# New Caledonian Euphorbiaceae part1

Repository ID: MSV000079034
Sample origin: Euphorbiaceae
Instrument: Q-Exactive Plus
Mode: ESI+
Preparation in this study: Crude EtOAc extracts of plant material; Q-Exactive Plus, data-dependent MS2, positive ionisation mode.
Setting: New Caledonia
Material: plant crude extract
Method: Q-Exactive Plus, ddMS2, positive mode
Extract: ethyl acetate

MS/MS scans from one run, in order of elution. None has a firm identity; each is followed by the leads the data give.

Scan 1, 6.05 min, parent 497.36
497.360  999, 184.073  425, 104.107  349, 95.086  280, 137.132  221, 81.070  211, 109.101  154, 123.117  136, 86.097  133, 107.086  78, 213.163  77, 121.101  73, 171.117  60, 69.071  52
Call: Low-mass fragments fit 171.117 C13H15+, 137.132 C10H17+, 123.117 C9H15+, 109.101 C8H13+, 107.086 C8H11+, 104.107 C5H14NO+, 95.086 C7H11+, 86.097 C5H12N+, 81.070 C6H9+, 69.071 C5H9+. No confident formula. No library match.

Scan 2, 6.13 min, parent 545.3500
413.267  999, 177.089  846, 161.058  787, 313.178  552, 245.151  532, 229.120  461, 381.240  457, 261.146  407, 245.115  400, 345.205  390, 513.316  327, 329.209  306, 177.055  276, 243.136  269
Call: No confident formula. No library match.

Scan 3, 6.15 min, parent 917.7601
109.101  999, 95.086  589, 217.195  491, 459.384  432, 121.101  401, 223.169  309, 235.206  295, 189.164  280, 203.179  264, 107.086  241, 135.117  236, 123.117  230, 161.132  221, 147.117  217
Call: Low-mass fragments fit 161.132 C12H17+, 123.117 C9H15+, 109.101 C8H13+, 107.086 C8H11+, 95.086 C7H11+. No confident formula. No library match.

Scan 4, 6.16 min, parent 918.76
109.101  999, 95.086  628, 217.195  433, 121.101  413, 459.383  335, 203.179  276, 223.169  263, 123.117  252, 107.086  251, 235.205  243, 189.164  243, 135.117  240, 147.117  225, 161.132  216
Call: Ion formula probably C60H101O6+. The selected precursor is its M+1 isotope peak.

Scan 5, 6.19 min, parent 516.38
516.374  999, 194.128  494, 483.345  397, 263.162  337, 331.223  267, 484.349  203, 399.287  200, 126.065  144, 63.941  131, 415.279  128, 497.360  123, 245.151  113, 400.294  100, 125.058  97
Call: No confident formula. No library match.

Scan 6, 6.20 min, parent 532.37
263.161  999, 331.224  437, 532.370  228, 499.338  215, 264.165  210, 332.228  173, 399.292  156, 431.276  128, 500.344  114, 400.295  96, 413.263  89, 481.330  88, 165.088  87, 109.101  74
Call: Low-mass fragments fit 109.101 C8H13+. No confident formula. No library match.

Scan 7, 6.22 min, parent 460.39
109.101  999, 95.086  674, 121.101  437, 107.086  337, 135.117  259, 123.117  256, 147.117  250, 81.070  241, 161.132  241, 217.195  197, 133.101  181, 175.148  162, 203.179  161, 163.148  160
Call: Low-mass fragments fit 163.148 C12H19+, 161.132 C12H17+, 123.117 C9H15+, 109.101 C8H13+, 107.086 C8H11+, 95.086 C7H11+, 81.070 C6H9+. No confident formula. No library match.

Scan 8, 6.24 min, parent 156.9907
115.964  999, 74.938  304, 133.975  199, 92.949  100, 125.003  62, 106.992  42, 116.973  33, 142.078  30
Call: Likely inorganic or metal-containing ion.

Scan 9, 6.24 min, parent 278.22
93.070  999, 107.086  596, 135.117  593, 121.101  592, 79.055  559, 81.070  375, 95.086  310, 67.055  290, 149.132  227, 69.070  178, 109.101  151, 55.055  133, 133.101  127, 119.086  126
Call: Ion formula probably C18H29O2+. The selected precursor is its M+1 isotope peak.

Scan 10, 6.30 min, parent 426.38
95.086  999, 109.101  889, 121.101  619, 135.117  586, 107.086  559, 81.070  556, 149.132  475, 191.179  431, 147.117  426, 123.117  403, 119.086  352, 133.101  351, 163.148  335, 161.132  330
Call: Ion formula probably C30H49O+. The selected precursor is its M+1 isotope peak.

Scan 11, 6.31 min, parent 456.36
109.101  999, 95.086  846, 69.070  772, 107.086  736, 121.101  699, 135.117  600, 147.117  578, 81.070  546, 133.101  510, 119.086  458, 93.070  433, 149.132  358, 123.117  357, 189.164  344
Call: Low-mass fragments fit 149.132 C11H17+, 123.117 C9H15+, 119.086 C9H11+, 109.101 C8H13+, 107.086 C8H11+, 95.086 C7H11+, 93.070 C7H9+, 81.070 C6H9+, 69.070 C5H9+. No confident formula. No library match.

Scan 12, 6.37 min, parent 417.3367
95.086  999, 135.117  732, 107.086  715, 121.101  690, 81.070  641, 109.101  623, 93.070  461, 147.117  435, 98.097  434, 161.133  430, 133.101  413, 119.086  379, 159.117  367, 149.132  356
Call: Low-mass fragments fit 161.133 C12H17+, 159.117 C12H15+, 149.132 C11H17+, 119.086 C9H11+, 109.101 C8H13+, 107.086 C8H11+, 98.097 C6H12N+, 95.086 C7H11+, 93.070 C7H9+, 81.070 C6H9+. No confident formula. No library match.

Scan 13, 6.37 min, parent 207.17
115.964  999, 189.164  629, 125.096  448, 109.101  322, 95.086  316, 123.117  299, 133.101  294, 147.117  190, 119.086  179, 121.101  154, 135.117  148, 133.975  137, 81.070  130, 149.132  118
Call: No confident formula. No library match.

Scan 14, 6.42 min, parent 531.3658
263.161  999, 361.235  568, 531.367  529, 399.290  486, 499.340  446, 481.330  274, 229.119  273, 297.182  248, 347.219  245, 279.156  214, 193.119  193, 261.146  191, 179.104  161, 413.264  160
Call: No confident formula. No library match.

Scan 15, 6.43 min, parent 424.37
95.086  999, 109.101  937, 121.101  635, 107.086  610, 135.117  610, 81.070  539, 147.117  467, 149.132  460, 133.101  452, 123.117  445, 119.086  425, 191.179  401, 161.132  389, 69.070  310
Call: Low-mass fragments fit 161.132 C12H17+, 149.132 C11H17+, 123.117 C9H15+, 119.086 C9H11+, 109.101 C8H13+, 107.086 C8H11+, 95.086 C7H11+, 81.070 C6H9+, 69.070 C5H9+. No confident formula. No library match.

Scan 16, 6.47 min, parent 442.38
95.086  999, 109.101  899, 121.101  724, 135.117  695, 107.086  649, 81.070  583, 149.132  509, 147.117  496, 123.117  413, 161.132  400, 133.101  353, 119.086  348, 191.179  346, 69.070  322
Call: Low-mass fragments fit 161.132 C12H17+, 149.132 C11H17+, 123.117 C9H15+, 119.086 C9H11+, 109.101 C8H13+, 107.086 C8H11+, 95.086 C7H11+, 81.070 C6H9+, 69.070 C5H9+. No confident formula. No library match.

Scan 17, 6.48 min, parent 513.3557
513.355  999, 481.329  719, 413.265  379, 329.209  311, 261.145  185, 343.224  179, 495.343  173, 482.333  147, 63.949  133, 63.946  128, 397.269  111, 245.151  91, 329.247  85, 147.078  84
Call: No confident formula. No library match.

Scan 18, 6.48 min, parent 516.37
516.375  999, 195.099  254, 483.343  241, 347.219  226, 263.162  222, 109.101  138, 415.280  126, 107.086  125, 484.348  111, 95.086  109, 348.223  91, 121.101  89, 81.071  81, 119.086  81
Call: Low-mass fragments fit 119.086 C9H11+, 109.101 C8H13+, 107.086 C8H11+, 95.086 C7H11+, 81.071 C6H9+. No confident formula. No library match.

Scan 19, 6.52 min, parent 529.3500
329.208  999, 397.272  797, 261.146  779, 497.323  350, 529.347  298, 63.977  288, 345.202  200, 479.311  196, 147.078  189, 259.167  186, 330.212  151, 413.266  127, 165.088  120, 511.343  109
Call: No confident formula. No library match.

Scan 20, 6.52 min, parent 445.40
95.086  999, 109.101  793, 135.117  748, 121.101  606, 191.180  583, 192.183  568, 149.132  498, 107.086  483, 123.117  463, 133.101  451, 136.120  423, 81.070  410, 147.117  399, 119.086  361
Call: Low-mass fragments fit 149.132 C11H17+, 123.117 C9H15+, 119.086 C9H11+, 109.101 C8H13+, 107.086 C8H11+, 95.086 C7H11+, 81.070 C6H9+. No confident formula. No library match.

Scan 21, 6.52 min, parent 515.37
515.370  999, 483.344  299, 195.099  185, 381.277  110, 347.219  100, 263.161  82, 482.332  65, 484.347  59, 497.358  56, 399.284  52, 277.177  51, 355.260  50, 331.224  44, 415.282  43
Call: No confident formula. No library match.

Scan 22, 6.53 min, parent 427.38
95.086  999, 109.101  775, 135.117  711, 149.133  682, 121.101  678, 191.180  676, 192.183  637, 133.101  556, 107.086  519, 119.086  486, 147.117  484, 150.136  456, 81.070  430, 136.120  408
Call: Low-mass fragments fit 149.133 C11H17+, 119.086 C9H11+, 109.101 C8H13+, 107.086 C8H11+, 95.086 C7H11+, 81.070 C6H9+. No confident formula. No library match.

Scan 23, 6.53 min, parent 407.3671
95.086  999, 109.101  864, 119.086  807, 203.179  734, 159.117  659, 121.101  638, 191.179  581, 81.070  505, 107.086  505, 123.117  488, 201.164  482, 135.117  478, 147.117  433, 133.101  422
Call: Low-mass fragments fit 159.117 C12H15+, 123.117 C9H15+, 119.086 C9H11+, 109.101 C8H13+, 107.086 C8H11+, 95.086 C7H11+, 81.070 C6H9+. No confident formula. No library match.

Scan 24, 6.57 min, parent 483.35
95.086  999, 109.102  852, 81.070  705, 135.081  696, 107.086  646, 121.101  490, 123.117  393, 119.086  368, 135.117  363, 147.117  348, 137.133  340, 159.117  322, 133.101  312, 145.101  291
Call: Low-mass fragments fit 159.117 C12H15+, 145.101 C11H13+, 137.133 C10H17+, 135.081 C9H11O+, 123.117 C9H15+, 119.086 C9H11+, 109.102 C8H13+, 107.086 C8H11+, 95.086 C7H11+, 81.070 C6H9+. No confident formula. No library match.

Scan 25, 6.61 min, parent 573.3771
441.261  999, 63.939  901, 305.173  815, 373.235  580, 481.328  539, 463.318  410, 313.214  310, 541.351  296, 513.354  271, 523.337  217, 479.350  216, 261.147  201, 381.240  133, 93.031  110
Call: No confident formula. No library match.

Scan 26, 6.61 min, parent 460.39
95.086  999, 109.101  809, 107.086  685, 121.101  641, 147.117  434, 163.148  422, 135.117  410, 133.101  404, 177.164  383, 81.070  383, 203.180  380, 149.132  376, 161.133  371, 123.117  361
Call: Low-mass fragments fit 163.148 C12H19+, 161.133 C12H17+, 149.132 C11H17+, 123.117 C9H15+, 109.101 C8H13+, 107.086 C8H11+, 95.086 C7H11+, 81.070 C6H9+. No confident formula. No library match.

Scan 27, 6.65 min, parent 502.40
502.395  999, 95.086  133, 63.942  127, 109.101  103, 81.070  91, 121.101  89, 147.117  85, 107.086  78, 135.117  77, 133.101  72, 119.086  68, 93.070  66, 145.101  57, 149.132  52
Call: Low-mass fragments fit 149.132 C11H17+, 145.101 C11H13+, 119.086 C9H11+, 109.101 C8H13+, 107.086 C8H11+, 95.086 C7H11+, 93.070 C7H9+, 81.070 C6H9+. No confident formula. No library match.

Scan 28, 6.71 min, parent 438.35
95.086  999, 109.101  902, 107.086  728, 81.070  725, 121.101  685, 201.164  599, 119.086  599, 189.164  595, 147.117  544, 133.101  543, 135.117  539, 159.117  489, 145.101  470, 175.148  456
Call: Low-mass fragments fit 159.117 C12H15+, 145.101 C11H13+, 119.086 C9H11+, 109.101 C8H13+, 107.086 C8H11+, 95.086 C7H11+, 81.070 C6H9+. No confident formula. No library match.

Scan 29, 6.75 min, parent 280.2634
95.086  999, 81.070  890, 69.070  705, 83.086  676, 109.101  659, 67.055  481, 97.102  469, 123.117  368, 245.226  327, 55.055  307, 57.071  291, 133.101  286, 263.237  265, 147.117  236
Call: Low-mass fragments fit 123.117 C9H15+, 109.101 C8H13+, 97.102 C7H13+, 95.086 C7H11+, 83.086 C6H11+, 81.070 C6H9+, 69.070 C5H9+, 67.055 C5H7+, 57.071 C4H9+, 55.055 C4H7+. No confident formula. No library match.
